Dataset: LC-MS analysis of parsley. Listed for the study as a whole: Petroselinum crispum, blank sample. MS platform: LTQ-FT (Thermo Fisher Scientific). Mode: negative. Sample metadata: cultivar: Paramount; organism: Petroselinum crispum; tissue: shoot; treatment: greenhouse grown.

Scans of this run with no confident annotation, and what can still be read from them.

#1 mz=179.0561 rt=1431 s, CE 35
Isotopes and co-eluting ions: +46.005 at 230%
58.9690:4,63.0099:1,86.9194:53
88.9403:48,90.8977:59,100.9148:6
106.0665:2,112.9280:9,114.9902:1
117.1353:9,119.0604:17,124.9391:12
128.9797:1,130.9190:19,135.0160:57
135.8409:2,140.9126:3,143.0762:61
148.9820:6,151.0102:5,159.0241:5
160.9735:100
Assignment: Tentative composition C6H11O6-. Much of the strong signal is not assigned to this ion.

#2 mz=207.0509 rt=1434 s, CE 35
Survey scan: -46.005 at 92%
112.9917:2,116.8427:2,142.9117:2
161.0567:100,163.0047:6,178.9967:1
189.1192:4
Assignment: Tentative composition C7H11O7-. Much of the strong signal is not assigned to this ion.

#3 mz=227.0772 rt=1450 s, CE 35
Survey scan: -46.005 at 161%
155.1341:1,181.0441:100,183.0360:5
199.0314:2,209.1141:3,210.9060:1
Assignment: Tentative composition C7H15O8-. Another ion of the same compound would help confirm this. Much of the strong signal is not assigned to this ion.

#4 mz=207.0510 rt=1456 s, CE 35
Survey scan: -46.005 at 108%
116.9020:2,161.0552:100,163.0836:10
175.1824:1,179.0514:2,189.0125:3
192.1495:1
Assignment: Composition C7H11O7-; not identified further. This scan alone may not settle the call. Much of the strong signal is not assigned to this ion.

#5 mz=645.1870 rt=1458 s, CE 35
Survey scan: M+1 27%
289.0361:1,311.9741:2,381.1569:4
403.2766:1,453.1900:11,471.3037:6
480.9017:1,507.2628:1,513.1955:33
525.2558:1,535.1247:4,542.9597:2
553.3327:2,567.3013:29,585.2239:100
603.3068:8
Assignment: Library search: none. Ranked ion formulas (unconfirmed): C32H32F3N2O7S- (59% of fragment height). The first would be C32H33F3N2O7S as [M-H]-. Assuming C32H32F3N2O7S-: main product ions: 585.2239 C31H32F3N2O6-, 535.1247 C29H24FO7S-.

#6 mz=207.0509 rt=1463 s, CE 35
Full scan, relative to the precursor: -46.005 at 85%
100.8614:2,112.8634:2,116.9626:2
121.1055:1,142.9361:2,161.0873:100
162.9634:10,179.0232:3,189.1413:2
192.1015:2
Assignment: Composition C7H11O7-; not identified further. This scan alone may not settle the call. Much of the strong signal is not assigned to this ion.

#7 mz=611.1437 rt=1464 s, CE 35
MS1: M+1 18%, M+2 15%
179.0014:2,210.0829:3,254.1933:19
272.1347:35 <C9H22NO8->,286.0367:3,288.2200:5 <C16H26N5->
304.0766:15,306.1270:100,320.1185:2
337.9006:38,372.9556:2,431.1413:2
462.1476:3,480.2079:3,482.0499:32
493.0854:12,498.5301:4,553.9379:2
564.8497:9,567.1041:2,587.6057:4
593.1347:24 <C20H29N6O11S2- (loss of H2O)>
Assignment: Tentative composition C20H31N6O12S2-. Confidence 0.66.

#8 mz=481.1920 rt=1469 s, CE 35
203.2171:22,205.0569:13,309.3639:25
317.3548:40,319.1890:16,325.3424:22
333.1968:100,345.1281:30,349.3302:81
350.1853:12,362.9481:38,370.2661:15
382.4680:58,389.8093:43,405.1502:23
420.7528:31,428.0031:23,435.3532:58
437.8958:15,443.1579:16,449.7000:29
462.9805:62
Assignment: Tentative composition C20H33O13-. This scan alone may not settle the call. Much of the strong signal is not assigned to this ion. The spectrum may be mixed.

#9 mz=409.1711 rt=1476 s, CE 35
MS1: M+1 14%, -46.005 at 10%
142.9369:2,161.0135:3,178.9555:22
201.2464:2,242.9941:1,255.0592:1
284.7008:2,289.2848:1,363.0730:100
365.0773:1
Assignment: Tentative composition C17H29O11-. This scan alone may not settle the call. Much of the strong signal is not assigned to this ion.

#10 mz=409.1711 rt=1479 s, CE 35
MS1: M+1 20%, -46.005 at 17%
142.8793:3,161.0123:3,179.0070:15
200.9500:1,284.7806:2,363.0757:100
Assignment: Tentative composition C17H29O11-. This scan alone may not settle the call. Much of the strong signal is not assigned to this ion.

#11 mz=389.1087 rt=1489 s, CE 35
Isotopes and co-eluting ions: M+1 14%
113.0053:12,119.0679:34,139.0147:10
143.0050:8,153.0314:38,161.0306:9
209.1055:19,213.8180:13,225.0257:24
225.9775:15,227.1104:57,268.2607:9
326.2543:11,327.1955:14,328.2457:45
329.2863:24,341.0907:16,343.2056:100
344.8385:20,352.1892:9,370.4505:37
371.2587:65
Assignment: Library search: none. No formula scored well.

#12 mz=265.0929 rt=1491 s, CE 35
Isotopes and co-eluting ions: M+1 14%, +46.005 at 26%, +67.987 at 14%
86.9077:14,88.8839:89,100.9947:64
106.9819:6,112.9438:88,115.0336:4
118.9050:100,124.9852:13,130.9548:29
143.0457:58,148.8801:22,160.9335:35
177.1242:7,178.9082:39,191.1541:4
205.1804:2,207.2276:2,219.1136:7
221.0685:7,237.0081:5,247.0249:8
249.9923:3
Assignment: Tentative composition C10H17O8-. Another ion of the same compound would help confirm this. Much of the strong signal is not assigned to this ion.

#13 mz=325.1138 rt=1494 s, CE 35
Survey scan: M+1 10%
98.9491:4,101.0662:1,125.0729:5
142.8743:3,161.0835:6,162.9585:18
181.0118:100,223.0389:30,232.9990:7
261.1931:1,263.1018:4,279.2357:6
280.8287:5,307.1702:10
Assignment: Tentative composition C12H21O10-. This scan alone may not settle the call. Much of the strong signal is not assigned to this ion.

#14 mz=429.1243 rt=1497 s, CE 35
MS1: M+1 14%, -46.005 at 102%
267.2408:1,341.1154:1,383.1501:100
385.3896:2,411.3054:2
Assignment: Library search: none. Ranked ion formulas (unconfirmed): C23H20F3N2OS- (73% of fragment height); C26H19F2N2S- (73% of fragment height).

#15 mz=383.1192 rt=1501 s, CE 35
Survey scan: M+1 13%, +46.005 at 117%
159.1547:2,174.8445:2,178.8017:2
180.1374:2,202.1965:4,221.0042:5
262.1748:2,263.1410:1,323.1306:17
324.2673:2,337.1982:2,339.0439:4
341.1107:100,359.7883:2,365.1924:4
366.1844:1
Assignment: Tentative composition C14H23O12-.

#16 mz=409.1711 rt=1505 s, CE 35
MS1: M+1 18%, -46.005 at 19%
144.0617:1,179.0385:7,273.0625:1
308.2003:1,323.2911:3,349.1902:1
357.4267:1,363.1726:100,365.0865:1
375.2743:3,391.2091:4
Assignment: Composition C17H29O11-; not identified further. This scan alone may not settle the call. Much of the strong signal is not assigned to this ion.

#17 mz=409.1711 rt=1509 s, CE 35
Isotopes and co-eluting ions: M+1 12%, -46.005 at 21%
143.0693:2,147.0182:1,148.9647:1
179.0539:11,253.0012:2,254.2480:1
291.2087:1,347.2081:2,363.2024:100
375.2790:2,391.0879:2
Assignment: Composition C17H29O11-; not identified further. This scan alone may not settle the call. Much of the strong signal is not assigned to this ion.

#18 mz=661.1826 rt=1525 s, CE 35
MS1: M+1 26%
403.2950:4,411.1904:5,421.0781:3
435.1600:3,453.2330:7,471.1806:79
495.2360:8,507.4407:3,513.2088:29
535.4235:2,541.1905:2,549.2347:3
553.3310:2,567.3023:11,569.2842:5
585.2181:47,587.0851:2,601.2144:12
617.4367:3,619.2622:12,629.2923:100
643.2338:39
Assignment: Tentative composition C22H36F3O19-. Another ion of the same compound would help confirm this. Much of the strong signal is not assigned to this ion.

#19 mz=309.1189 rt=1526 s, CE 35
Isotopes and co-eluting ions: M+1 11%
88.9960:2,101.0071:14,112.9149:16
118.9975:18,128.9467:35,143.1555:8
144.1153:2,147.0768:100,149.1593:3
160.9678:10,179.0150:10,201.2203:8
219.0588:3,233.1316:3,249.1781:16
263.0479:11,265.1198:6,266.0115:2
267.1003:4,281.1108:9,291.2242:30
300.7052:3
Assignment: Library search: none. No formula scored well.

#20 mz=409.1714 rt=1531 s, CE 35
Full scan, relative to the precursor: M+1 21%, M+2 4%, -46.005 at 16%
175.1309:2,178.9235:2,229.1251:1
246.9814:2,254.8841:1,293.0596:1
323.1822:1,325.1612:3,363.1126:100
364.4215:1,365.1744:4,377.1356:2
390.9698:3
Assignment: Composition C17H29O11-; not identified further. This scan alone may not settle the call. Much of the strong signal is not assigned to this ion.

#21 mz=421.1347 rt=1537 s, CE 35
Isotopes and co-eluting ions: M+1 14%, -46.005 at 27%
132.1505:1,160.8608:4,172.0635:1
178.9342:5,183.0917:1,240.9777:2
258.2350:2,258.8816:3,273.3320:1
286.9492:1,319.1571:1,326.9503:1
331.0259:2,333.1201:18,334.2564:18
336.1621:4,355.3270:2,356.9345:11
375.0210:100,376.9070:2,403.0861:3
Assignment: Tentative composition C17H25O12-. This scan alone may not settle the call. Much of the strong signal is not assigned to this ion.

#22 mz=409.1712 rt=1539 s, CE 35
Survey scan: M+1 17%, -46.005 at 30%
160.9655:2,178.9415:4,363.1291:100 <C15H23O10- (loss of C2H6O)>
365.2487:2
Assignment: Tentative composition C17H29O11-. This scan alone may not settle the call. Confidence 0.85.
